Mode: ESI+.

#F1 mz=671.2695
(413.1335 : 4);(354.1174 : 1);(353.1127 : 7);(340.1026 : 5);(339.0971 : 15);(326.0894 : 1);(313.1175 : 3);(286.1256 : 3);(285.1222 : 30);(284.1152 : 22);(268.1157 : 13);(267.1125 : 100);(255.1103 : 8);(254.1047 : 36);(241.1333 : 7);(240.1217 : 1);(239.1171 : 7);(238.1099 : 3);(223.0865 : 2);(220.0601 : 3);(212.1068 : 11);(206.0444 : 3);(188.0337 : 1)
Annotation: Best ion formula, uncertain: C36H39N4O9+. Estimated probability 0.58. tR 991 s.
Annotated peaks: m/z 212.1068 C14H14NO+ | m/z 239.1171 C15H15N2O+ | m/z 241.1333 C15H17N2O+ | m/z 254.1047 C15H14N2O2+• | m/z 267.1125 C16H15N2O2+ | m/z 284.1152 C16H16N2O3+• | m/z 285.1222 C16H17N2O3+ | m/z 339.0971 C18H15N2O5+ | m/z 353.1127 C19H17N2O5+

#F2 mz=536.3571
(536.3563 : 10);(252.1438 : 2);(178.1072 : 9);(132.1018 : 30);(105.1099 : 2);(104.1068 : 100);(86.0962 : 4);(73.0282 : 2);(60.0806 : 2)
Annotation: Formula candidates: C30H50NO7+ (94% of fragment height). Assuming C30H50NO7+: fragments: 178.1072 C7H16NO4+, 132.1018 C6H14NO2+, 104.1068 C5H14NO+, 86.0962 C5H12N+. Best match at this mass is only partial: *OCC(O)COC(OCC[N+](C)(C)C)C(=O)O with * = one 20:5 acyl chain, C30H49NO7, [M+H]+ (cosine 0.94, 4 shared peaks). tR 963 s.

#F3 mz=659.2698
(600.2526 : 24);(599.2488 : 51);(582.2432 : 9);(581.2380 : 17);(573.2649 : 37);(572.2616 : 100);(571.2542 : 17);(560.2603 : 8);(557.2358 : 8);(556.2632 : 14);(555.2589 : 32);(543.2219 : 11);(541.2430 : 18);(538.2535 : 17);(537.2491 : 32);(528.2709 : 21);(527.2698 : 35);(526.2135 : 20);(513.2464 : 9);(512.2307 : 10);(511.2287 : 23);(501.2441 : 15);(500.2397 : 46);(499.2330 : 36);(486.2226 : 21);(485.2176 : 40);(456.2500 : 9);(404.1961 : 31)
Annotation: Likely formula C35H38N4O9 ([M+H]+, ion C35H39N4O9+). Estimated probability 0.76. tR 991 s.
Annotated peaks: m/z 404.1961 C24H26N3O3+ | m/z 486.2226 C25H32N3O7+ | m/z 511.2287 C27H33N3O7+• | m/z 526.2135 C34H28N3O3+ | m/z 528.2709 C31H36N4O4+• | m/z 538.2535 C29H36N3O7+ | m/z 543.2219 C30H31N4O6+ | m/z 571.2542 C32H35N4O6+ loss of C3H4O3 | m/z 581.2380 C33H33N4O6+ loss of C2H6O3 | m/z 582.2432 C30H36N3O9+ loss of C5H3N | m/z 599.2488 C33H35N4O7+ loss of C2H4O2

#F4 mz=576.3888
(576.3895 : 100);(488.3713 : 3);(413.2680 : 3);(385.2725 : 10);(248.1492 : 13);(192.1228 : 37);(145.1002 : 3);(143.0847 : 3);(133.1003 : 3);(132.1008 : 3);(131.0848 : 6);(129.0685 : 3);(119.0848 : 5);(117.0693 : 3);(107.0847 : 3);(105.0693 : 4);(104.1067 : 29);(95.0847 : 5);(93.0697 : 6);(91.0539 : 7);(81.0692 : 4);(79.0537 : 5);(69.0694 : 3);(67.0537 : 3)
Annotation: Best ion formula, uncertain: C33H54NO7+. Estimated probability 0.82. tR 1028 s.
Annotated peaks: m/z 67.0537 C5H7+ | m/z 69.0694 C5H9+ | m/z 79.0537 C6H7+ | m/z 81.0692 C6H9+ | m/z 91.0539 C7H7+ | m/z 93.0697 C7H9+ | m/z 95.0847 C7H11+ | m/z 104.1067 C5H14NO+ | m/z 105.0693 C8H9+ | m/z 107.0847 C8H11+ | m/z 117.0693 C9H9+ | m/z 119.0848 C9H11+ | m/z 131.0848 C10H11+ | m/z 132.1008 C6H14NO2+ | m/z 133.1003 C10H13+ | m/z 143.0847 C11H11+ | m/z 145.1002 C11H13+ | m/z 192.1228 C8H18NO4+ | m/z 248.1492 C11H22NO5+ | m/z 385.2725 C25H37O3+ | m/z 413.2680 C26H37O4+ | m/z 488.3713 C30H50NO4+ loss of C3H4O3 | m/z 576.3895 C33H54NO7+ (precursor)

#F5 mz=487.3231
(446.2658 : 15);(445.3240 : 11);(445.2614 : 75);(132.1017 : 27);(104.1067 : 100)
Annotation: Composition C24H48NaO8+; not identified further. This scan alone may not settle the call. tR 1007 s.

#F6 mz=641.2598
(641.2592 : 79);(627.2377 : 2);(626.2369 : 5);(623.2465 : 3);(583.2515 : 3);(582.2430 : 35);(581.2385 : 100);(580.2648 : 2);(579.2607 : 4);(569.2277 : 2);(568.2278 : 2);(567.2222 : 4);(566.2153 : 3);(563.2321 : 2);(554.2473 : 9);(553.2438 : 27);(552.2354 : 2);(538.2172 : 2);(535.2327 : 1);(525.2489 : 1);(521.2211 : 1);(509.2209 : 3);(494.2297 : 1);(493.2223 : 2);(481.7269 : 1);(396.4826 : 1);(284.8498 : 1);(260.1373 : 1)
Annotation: Likely formula C35H36N4O8 ([M+H]+, ion C35H37N4O8+). Estimated probability 0.80. tR 970 s.
Annotated peaks: m/z 553.2438 C32H33N4O5+ loss of C3H4O3 | m/z 581.2385 C33H33N4O6+ loss of C2H4O2 | m/z 641.2592 C35H37N4O8+ (precursor)

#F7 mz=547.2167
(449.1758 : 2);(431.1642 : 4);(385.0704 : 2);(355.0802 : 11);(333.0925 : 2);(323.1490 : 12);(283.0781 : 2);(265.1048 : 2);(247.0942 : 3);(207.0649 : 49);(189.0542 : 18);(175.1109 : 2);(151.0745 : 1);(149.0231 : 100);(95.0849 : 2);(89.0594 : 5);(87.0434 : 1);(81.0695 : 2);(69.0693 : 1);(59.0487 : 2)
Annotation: Best ion formula, uncertain: C28H35O11+. Estimated probability 0.58. tR 956 s.
Annotated peaks: m/z 89.0594 C4H9O2+ | m/z 149.0231 C8H5O3+ | m/z 189.0542 C11H9O3+ | m/z 207.0649 C11H11O4+ | m/z 323.1490 C17H23O6+ | m/z 355.0802 C19H15O7+

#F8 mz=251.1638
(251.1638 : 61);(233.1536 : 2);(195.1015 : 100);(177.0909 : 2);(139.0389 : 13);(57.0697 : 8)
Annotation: [M+H]+ of C15H22O3; best candidate, uncertain: 3,5-Di-Tert-Butyl-4-Hydroxybenzoic Acid, CC(C)(C)c1cc(C(=O)O)cc(C(C)(C)C)c1O. Estimated probability 0.57. tR 1002 s.
Annotated peaks: m/z 57.0697 C4H9+ | m/z 139.0389 C7H7O3+ | m/z 195.1015 C11H15O3+ loss of C4H8 | m/z 251.1638 C15H23O3+ (precursor)
Candidates for C15H22O3 [M+H]+, with the chance of each: 3,5-Di-Tert-Butyl-4-Hydroxybenzoic Acid, CC(C)(C)c1cc(C(=O)O)cc(C(C)(C)C)c1O: 0.57 | none of these: 0.43

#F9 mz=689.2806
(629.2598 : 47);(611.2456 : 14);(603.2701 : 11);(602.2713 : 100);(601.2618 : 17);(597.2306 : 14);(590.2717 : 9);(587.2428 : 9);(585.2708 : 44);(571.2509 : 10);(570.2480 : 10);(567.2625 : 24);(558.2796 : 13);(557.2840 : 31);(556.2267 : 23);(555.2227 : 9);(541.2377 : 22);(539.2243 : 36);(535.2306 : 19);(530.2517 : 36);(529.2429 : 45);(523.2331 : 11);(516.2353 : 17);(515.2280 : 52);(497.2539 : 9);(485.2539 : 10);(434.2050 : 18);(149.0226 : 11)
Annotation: Likely formula C36H40N4O10 ([M+H]+, ion C36H41N4O10+). Estimated probability 0.71. tR 953 s.
Annotated peaks: m/z 149.0226 C8H5O3+ | m/z 434.2050 C22H30N2O7+• | m/z 530.2517 C32H36NO6+ | m/z 539.2243 C28H33N3O8+• | m/z 556.2267 C28H34N3O9+ | m/z 567.2625 C35H37NO6+• | m/z 570.2480 C34H36NO7+ | m/z 597.2306 C30H35N3O10+• | m/z 603.2701 C34H39N2O8+ loss of C2H2N2O2 | m/z 611.2456 C31H37N3O10+• | m/z 629.2598 C34H37N4O8+ loss of C2H4O2

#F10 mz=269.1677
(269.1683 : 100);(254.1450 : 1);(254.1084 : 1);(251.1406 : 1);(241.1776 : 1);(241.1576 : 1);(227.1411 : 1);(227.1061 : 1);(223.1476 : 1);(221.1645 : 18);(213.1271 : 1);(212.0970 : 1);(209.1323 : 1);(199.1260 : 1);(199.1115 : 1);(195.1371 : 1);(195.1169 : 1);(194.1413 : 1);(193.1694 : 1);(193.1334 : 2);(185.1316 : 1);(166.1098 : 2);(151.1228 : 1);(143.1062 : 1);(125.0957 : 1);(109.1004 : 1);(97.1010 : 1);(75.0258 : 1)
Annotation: Best ion formula, uncertain: C14H25N2OS+. Estimated probability 0.51. tR 1005 s.
Annotated peaks: m/z 97.1010 C7H13+ | m/z 151.1228 C9H15N2+ | m/z 193.1334 C11H17N2O+ loss of C3H8S | m/z 193.1694 C12H21N2+ loss of C2H4OS | m/z 199.1260 C10H19N2S+ loss of C4H6O | m/z 221.1645 C13H21N2O+ loss of CH4S | m/z 269.1683 C14H25N2OS+ (precursor)

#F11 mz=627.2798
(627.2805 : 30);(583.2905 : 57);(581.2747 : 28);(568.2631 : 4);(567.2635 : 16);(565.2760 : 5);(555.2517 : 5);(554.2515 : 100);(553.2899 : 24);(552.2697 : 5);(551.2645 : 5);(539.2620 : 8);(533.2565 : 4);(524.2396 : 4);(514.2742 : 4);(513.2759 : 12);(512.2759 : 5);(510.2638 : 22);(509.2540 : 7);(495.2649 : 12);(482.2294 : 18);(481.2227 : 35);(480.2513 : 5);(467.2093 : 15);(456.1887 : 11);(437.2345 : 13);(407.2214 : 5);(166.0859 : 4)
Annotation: Likely formula C35H38N4O7 ([M+H]+, ion C35H39N4O7+). Estimated probability 0.77. tR 969 s.
Annotated peaks: m/z 166.0859 C9H12NO2+ | m/z 456.1887 C24H28N2O7+• | m/z 467.2093 C33H27N2O+ | m/z 481.2227 C29H29N4O3+ | m/z 495.2649 C32H35N2O3+ | m/z 510.2638 C33H36NO4+ | m/z 513.2759 C32H37N2O4+ | m/z 524.2396 C28H34N3O7+ | m/z 551.2645 C33H35N4O4+ loss of C2H4O3 | m/z 581.2747 C34H37N4O5+ loss of CH2O2 | m/z 583.2905 C34H39N4O5+ loss of CO2 | m/z 627.2805 C35H39N4O7+ (precursor)

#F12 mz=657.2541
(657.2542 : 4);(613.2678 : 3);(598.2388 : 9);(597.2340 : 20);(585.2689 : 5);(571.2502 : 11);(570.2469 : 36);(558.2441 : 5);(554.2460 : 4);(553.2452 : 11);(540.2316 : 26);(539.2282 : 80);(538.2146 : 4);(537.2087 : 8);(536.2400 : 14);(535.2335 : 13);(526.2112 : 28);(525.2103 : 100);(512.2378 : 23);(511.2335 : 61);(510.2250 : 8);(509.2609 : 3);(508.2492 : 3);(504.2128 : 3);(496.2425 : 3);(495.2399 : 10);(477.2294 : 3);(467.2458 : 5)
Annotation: Best ion formula, uncertain: C32H42NaO13+. This scan alone may not settle the call. Estimated probability 0.60. tR 966 s.
Annotated peaks: m/z 536.2400 C31H36O8+• | m/z 537.2087 C28H34NaO9+ | m/z 539.2282 C30H35O9+ | m/z 570.2469 C31H38O10+• | m/z 597.2340 C32H37O11+ loss of H5NaO2 | m/z 657.2542 C32H42NaO13+ (precursor)

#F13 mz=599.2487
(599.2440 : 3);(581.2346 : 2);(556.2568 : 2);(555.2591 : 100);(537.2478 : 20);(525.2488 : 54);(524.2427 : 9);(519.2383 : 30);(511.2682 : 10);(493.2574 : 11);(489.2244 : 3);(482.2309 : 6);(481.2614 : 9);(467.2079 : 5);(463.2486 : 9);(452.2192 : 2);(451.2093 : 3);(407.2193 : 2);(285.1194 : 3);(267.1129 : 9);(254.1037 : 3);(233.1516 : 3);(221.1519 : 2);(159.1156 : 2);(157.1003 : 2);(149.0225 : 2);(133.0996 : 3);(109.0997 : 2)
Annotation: Likely formula C33H34N4O7 ([M+H]+, ion C33H35N4O7+). Estimated probability 0.77. tR 964 s.
Annotated peaks: m/z 267.1129 C16H15N2O2+ | m/z 467.2079 C28H27N4O3+ | m/z 482.2309 C31H32NO4+ | m/z 493.2574 C31H33N4O2+ | m/z 511.2682 C31H35N4O3+ loss of C2O4 | m/z 525.2488 C31H33N4O4+ loss of C2H2O3 | m/z 537.2478 C32H33N4O4+ loss of CH2O3 | m/z 555.2591 C32H35N4O5+ loss of CO2 | m/z 599.2440 C33H35N4O7+ (precursor)

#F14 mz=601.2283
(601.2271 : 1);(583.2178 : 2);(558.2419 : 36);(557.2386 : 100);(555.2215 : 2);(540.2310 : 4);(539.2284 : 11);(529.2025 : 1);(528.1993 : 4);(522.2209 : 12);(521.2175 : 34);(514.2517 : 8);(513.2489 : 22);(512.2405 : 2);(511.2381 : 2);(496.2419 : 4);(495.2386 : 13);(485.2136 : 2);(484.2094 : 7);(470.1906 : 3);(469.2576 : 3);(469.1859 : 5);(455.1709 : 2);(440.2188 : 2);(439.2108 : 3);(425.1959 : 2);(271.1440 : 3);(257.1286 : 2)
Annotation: Likely formula C32H32N4O8 ([M+H]+, ion C32H33N4O8+). Estimated probability 0.87. tR 970 s.
Annotated peaks: m/z 469.1859 C27H25N4O4+ | m/z 495.2386 C30H31N4O3+ | m/z 513.2489 C30H33N4O4+ loss of C2O4 | m/z 539.2284 C31H31N4O5+ loss of CH2O3 | m/z 557.2386 C31H33N4O6+ loss of CO2 | m/z 601.2271 C32H33N4O8+ (precursor)

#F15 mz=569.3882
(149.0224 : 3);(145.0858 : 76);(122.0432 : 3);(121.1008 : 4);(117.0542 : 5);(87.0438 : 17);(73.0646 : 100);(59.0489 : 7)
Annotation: Best ion formula, uncertain: C28H57O11+. Estimated probability 0.57. tR 1013 s.
Annotated peaks: m/z 59.0489 C3H7O+ | m/z 73.0646 C4H9O+ | m/z 87.0438 C4H7O2+ | m/z 117.0542 C5H9O3+ | m/z 145.0858 C7H13O3+

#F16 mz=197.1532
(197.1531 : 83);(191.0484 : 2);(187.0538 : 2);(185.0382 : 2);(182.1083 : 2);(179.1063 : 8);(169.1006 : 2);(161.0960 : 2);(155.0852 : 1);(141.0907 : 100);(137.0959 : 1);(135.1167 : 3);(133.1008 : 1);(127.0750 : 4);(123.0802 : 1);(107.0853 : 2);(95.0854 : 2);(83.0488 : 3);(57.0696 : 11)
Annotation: Likely formula C12H20O2 ([M+H]+, ion C12H21O2+). Estimated probability 0.89. tR 1009 s.
Annotated peaks: m/z 57.0696 C4H9+ | m/z 141.0907 C8H13O2+ loss of C4H8 | m/z 197.1531 C12H21O2+ (precursor)

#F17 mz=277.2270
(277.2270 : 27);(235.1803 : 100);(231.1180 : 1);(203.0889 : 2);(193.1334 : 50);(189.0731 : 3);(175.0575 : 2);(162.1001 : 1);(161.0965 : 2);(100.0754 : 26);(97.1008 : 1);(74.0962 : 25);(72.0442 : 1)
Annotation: [M+H]+ of C17H28N2O; best candidate, uncertain: 3-[2,6-di(propan-2-yl)phenyl]-1,1-diethylurea, CCN(CC)C(=O)Nc1c(C(C)C)cccc1C(C)C. Estimated probability 0.66. tR 1018 s.
Annotated peaks: m/z 74.0962 C4H12N+ | m/z 100.0754 C5H10NO+ | m/z 193.1334 C11H17N2O+ loss of C6H12 | m/z 235.1803 C14H23N2O+ loss of C3H6 | m/z 277.2270 C17H29N2O+ (precursor)
Candidates for C17H28N2O [M+H]+, with the chance of each: 3-[2,6-di(propan-2-yl)phenyl]-1,1-diethylurea, CCN(CC)C(=O)Nc1c(C(C)C)cccc1C(C)C: 0.66 | none of these: 0.34

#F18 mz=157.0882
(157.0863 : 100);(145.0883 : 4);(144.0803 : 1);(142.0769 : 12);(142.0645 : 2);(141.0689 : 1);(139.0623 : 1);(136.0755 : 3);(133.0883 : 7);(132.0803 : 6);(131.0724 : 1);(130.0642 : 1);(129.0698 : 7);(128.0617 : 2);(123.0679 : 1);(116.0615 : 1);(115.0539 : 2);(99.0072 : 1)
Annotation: Small ions: 144.0803 C10H10N+, 142.0645 C10H8N+, 129.0698 C10H9+, 115.0539 C9H7+. tR 997 s.

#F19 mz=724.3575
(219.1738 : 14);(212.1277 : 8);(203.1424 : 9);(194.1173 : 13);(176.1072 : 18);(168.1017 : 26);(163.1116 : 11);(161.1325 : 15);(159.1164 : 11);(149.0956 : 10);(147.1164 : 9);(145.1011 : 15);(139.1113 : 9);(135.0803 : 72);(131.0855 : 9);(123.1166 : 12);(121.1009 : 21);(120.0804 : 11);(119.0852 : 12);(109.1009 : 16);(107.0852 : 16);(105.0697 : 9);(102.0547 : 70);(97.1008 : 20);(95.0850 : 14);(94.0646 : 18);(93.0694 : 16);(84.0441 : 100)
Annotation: Small ions: 163.1116 C11H15O+, 161.1325 C12H17+, 159.1164 C12H15+, 149.0956 C10H13O+, 147.1164 C11H15+, 145.1011 C11H13+, 139.1113 C9H15O+, 135.0803 C9H11O+, 131.0855 C10H11+, 123.1166 C9H15+, 121.1009 C9H13+, 120.0804 C8H10N+, 119.0852 C9H11+, 109.1009 C8H13+, 107.0852 C8H11+, 105.0697 C8H9+, 102.0547 C4H8NO2+, 97.1008 C7H13+, 95.0850 C7H11+, 94.0646 C6H8N+, 93.0694 C7H9+, 84.0441 C4H6NO+. Formula candidates: C33H60NO12P2+ (100% of fragment height). tR 1034 s.

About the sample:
Source given for the study: environmental samples
MS platform: Q Exactive
Study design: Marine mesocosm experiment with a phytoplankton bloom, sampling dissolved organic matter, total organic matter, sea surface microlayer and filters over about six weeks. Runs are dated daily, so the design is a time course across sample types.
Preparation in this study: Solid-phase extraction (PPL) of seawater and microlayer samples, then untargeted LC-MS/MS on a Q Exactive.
Run details: extract: solid-phase extraction (PPL); material: dissolved organic matter; setting: seaspray mesocosm
Dataset: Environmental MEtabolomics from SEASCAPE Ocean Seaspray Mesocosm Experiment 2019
